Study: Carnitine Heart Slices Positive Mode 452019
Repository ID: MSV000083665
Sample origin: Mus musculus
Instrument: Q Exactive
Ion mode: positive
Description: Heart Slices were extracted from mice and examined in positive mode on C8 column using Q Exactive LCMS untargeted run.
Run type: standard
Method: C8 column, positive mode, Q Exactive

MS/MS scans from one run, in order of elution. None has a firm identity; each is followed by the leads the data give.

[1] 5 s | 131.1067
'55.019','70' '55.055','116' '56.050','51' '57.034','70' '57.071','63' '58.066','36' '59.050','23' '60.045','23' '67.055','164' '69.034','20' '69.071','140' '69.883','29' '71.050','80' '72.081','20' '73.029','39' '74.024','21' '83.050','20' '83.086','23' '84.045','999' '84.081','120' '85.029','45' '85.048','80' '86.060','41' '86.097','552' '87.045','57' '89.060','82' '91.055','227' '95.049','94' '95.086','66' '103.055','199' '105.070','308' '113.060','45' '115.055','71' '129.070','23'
Small ions: 89.060 C4H9O2+, 87.045 C4H7O2+, 86.097 C5H12N+, 84.081 C5H10N+, 71.050 C4H7O+, 69.071 C5H9+, 57.071 C4H9+, 57.034 C3H5O+, 56.050 C3H6N+, 55.055 C4H7+. Often a marker: 86.097 (leucine or isoleucine immonium); isomers are possible.

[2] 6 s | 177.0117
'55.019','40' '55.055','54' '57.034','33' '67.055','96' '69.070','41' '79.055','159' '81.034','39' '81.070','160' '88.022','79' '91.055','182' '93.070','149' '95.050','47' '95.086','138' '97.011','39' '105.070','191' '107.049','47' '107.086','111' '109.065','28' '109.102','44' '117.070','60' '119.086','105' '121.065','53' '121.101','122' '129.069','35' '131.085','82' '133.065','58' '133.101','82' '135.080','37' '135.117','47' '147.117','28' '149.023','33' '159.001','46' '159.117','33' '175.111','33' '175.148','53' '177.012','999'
Precursor loses H2O to 159.001.

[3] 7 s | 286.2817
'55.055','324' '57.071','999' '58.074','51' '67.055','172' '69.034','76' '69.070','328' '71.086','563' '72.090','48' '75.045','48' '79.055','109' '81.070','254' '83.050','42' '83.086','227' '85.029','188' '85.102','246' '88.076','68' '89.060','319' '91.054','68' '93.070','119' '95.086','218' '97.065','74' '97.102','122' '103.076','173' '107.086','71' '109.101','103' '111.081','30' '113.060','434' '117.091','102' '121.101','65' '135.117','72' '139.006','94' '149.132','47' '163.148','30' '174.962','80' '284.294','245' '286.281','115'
Small ions: 85.102 C6H13+, 85.029 C4H5O2+, 83.086 C6H11+, 81.070 C6H9+, 79.055 C6H7+, 71.086 C5H11+, 69.070 C5H9+, 69.034 C4H5O+, 67.055 C5H7+, 57.071 C4H9+, 55.055 C4H7+.

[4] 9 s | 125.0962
'53.039','108'(C4H5+) '55.019','140'(C3H3O+) '55.055','238'(C4H7+) '56.050','46' '57.034','85'(C3H5O+) '57.071','60'(C4H9+) '67.055','317'(C5H7+) '68.050','57' '69.034','107'(C4H5O+) '69.070','235'(C5H9+) '71.050','77'(C4H7O+) '78.034','58' '79.055','457'(C6H7+) '80.050','383' '81.034','110'(C5H5O+) '81.045','40' '81.070','723'(C6H9+) '82.074','89' '83.050','218'(C5H7O+) '83.086','53'(C6H11+) '84.045','85' '95.049','161'(C6H7O+) '95.086','60'(C7H11+) '96.045','172' '97.029','110' '97.065','135'(C6H9O+) '98.060','60' '106.029','51' '107.049','48' '107.086','71'(C8H11+) '109.065','43'(C7H9O+) '109.101','45' '110.024','48' '123.055','999' '123.117','66' '125.096','184'(C8H13O+ (precursor))
Ion C8H13O+, likely [M+H]+ of C8H12O; structure open.

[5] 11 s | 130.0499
'55.019','49'(C3H3O+) '55.055','171'(C4H7+) '56.050','50'(C3H6N+) '57.034','85'(C3H5O+) '57.045','91' '57.071','95' '58.029','54'(C2H4NO+) '59.050','32' '67.055','187' '69.034','43'(C4H5O+) '69.070','184' '71.050','68'(C4H7O+) '73.029','50'(C3H5O2+) '82.066','79' '83.050','78' '83.086','95' '84.045','999'(C4H6NO+) '84.081','115' '85.029','47'(C4H5O2+) '85.048','42' '85.065','42' '86.060','70'(C4H8NO+) '86.097','195' '87.045','31' '89.060','93' '91.054','95' '93.070','33' '95.049','62' '95.086','76' '103.055','112' '111.081','39' '112.076','43' '113.060','51' '128.062','41' '128.071','41' '130.050','109'(C5H8NO3+ (precursor))
Best ion formula, uncertain: C5H8NO3+.
Ranked candidates for C5H7NO3 [M+H]+: 4-hydroxy-2,3-dihydro-1H-pyrrole-2-carboxylic acid, O=C(O)C1CC(O)=CN1 (10%); 3,4-dihydro-2H-1,4-oxazine-3-carboxylic acid, O=C(O)C1COC=CN1 (6%); none of these (84%)

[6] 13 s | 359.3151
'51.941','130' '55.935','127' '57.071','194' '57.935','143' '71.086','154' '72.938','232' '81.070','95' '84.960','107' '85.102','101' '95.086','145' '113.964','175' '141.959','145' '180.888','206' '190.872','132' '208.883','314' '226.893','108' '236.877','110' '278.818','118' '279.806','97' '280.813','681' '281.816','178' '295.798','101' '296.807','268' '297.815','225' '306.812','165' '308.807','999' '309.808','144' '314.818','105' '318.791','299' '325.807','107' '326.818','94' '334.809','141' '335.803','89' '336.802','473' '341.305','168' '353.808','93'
Composition C21H43O4+; not identified further. Some main peaks are unassigned, so the spectrum may be mixed.

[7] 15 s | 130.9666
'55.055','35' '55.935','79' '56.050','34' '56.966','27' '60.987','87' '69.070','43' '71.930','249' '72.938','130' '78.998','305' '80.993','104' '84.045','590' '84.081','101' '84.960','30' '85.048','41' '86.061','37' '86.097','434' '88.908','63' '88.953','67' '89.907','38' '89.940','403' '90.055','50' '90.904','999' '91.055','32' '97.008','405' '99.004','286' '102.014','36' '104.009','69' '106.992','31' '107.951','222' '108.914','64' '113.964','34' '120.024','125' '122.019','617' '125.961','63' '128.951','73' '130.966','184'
Probably not a sample metabolite as such: iron adduct ion, FeC2H5NO2+. This scan alone may not settle the call.

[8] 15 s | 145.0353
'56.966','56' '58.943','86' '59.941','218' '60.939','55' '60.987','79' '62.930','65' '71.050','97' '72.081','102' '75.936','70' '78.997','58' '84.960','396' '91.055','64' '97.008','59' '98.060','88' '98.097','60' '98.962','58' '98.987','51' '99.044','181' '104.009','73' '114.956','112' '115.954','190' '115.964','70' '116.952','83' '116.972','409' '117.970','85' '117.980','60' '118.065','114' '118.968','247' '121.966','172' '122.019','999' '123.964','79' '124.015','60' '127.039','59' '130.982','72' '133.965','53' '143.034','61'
Unknown.

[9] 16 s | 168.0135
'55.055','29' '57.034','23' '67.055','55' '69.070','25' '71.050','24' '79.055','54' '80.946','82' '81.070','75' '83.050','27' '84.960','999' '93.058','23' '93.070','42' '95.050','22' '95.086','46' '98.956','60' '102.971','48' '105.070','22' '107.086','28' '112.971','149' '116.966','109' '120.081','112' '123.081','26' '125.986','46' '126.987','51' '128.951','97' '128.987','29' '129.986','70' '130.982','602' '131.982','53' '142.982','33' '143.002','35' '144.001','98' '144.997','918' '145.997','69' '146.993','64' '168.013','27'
Likely inorganic or metal-containing ion.

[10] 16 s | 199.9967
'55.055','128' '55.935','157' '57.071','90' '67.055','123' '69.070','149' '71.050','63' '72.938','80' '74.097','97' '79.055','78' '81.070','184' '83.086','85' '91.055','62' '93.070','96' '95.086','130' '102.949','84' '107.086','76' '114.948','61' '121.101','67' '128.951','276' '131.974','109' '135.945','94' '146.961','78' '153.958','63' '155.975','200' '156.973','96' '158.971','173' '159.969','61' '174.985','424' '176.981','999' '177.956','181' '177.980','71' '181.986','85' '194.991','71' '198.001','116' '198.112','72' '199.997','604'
Likely inorganic or metal-containing ion.

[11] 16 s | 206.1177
'55.935','39' '56.965','32' '60.045','28'(C2H6NO+) '67.055','67'(C5H7+) '69.070','30'(C5H9+) '79.055','52'(C6H7+) '81.070','89'(C6H9+) '84.960','68' '91.055','60'(C7H7+) '93.070','52'(C7H9+) '95.050','30'(C6H7O+) '95.086','73'(C7H11+) '105.070','73'(C8H9+) '107.050','25'(C7H7O+) '107.086','32'(C8H11+) '109.065','24'(C7H9O+) '109.101','43'(C8H13+) '117.070','26'(C9H9+) '119.085','39'(C9H11+) '121.065','45'(C8H9O+) '121.101','26'(C9H13+) '128.951','33' '133.065','25'(C9H9O+) '133.101','31'(C10H13+) '145.101','24'(C11H13+) '147.080','30'(C10H11O+) '147.117','25'(C11H15+) '150.091','127'(C9H12NO+) '156.974','58' '160.112','26'(C11H14N+) '174.985','139' '178.086','31'(C10H12NO2+) '178.122','65'(C11H16NO+) '184.969','398' '192.964','28' '206.117','999'(C12H16NO2+ (precursor))
Best ion formula, uncertain: C12H16NO2+.

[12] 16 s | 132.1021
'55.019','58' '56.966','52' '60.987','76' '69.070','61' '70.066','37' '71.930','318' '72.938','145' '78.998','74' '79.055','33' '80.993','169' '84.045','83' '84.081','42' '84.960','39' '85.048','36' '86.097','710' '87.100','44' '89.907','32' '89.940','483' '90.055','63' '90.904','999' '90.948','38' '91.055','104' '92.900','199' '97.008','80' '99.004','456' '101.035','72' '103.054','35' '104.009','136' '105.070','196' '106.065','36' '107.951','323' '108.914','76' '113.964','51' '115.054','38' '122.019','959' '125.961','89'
Ion C6H14NO2+, likely [M+H]+ of C6H13NO2; structure open. Some main peaks are unassigned, so the spectrum may be mixed.

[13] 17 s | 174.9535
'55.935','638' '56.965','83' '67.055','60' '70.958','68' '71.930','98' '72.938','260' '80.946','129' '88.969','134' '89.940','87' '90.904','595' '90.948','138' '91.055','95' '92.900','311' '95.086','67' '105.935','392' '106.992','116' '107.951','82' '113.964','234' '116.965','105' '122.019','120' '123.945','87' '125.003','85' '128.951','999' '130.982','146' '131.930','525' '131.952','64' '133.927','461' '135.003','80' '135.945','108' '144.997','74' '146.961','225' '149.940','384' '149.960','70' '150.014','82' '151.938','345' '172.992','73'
Likely inorganic or metal-containing ion.

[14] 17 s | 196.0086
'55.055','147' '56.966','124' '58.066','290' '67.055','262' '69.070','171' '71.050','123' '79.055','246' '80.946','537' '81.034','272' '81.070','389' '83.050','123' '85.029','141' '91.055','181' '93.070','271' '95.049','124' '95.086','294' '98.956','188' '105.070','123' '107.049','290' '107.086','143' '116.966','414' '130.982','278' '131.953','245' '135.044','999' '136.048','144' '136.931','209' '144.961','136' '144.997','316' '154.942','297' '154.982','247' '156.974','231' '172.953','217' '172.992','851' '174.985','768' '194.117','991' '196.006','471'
Small ions: 81.034 C5H5O+.

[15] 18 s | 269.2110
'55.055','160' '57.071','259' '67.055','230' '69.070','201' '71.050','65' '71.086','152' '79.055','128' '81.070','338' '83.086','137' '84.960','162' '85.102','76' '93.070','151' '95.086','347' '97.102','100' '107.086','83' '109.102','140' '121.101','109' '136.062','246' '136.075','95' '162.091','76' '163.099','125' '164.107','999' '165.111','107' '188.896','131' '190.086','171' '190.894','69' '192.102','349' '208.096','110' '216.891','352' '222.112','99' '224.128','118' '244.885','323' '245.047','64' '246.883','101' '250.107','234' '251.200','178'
Best ion formula, uncertain: C16H29O3+.

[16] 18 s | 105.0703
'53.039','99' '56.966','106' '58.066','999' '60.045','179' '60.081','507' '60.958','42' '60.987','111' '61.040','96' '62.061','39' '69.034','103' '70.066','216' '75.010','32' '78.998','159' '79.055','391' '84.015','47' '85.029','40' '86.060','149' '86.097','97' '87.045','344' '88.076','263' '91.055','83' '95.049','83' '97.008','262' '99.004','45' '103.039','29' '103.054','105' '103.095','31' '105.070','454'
Small ions: 103.054 C8H7+, 91.055 C7H7+, 79.055 C6H7+, 53.039 C4H5+.
